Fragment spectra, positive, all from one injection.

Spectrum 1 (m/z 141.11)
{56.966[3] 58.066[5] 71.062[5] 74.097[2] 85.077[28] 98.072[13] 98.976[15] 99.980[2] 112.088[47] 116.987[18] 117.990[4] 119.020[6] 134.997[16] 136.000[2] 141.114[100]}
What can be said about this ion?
No confident formula. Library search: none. Retention 12.1 min.

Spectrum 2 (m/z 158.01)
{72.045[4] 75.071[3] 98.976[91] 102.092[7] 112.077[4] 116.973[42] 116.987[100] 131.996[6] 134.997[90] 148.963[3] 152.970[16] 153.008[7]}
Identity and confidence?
Likely inorganic or metal-containing ion. Retention 12.2 min.

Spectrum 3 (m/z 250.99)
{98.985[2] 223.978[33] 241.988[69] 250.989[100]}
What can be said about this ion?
Likely inorganic or metal-containing ion. Retention 12.3 min.

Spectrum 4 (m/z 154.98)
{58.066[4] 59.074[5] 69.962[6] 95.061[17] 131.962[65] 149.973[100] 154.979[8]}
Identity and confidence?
Likely inorganic or metal-containing ion. Retention 12.3 min.

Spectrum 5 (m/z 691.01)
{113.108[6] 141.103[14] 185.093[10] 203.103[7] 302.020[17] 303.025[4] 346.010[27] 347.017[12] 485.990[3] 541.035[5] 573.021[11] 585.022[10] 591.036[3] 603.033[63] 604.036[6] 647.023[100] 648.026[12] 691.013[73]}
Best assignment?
Fragments with one fitting formula: 141.103 C7H13N2O+, 113.108 C6H13N2+. No confident formula. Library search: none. Retention 12.4 min.

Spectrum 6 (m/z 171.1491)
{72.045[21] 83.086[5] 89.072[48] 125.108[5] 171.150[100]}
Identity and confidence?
Fragments with one fitting formula: 125.108 C7H13N2+, 89.072 C3H9N2O+, 83.086 C6H11+. No confident formula. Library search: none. Retention 12.4 min.

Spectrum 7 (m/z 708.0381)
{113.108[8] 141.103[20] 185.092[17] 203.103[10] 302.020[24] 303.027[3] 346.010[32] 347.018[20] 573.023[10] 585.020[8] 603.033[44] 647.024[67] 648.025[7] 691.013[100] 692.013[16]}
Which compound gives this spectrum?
Fragments with one fitting formula: 141.103 C7H13N2O+, 113.108 C6H13N2+. No confident formula. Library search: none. Retention 12.4 min.

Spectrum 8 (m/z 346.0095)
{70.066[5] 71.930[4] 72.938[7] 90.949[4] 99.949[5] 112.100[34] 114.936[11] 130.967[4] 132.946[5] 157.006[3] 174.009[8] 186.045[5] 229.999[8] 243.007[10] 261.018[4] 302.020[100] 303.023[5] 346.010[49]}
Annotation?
Probably not a sample metabolite as such: iron adduct ion, FeC10H14N2O8+. Retention 12.4 min.

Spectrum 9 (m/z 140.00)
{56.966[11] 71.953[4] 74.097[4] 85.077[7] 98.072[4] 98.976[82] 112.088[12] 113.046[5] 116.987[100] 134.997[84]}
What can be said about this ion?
Likely inorganic or metal-containing ion. Retention 12.4 min.

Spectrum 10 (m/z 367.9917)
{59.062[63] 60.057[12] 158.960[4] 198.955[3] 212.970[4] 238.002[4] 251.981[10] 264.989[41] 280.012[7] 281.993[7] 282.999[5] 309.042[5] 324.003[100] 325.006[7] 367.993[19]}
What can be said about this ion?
Probably not a sample metabolite as such: iron adduct ion, FeC9H14NO11+. This scan alone may not settle the call. Retention 12.5 min.

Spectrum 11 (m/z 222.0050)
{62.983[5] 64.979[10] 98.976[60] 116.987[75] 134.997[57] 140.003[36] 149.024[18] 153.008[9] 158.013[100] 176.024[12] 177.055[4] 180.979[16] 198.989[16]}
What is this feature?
Probably not a sample metabolite as such: calcium adduct ion, CaC6H9NO4Na+. Retention 12.5 min.

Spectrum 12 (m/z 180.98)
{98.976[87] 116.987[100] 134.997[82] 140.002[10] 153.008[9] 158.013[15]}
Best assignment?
Probably not a sample metabolite as such: calcium adduct ion, CaC4H3N3O3+. Retention 12.5 min.

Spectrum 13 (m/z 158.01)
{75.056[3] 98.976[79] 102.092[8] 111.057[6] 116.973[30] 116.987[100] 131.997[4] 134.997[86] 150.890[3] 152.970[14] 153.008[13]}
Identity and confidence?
Likely inorganic or metal-containing ion. Retention 12.5 min.

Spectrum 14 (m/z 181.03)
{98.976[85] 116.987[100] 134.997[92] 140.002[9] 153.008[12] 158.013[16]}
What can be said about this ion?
Probably not a sample metabolite as such: calcium adduct ion, CaC9H10Na+. Retention 12.6 min.

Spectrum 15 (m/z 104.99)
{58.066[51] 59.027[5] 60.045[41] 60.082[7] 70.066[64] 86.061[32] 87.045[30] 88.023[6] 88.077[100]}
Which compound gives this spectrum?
No confident formula. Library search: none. Retention 12.6 min.

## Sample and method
Organism or sample type: Avena barbata
Instrument: Q Exactive
Preparation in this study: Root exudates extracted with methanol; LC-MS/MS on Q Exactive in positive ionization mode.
This injection: material: root exudate; method: positive mode, MS/MS, Q Exactive; setting: hydroponic culture; time: 12 weeks; extract: methanol
Title: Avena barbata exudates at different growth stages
Tags: Plant exudates, LCMS, Avena
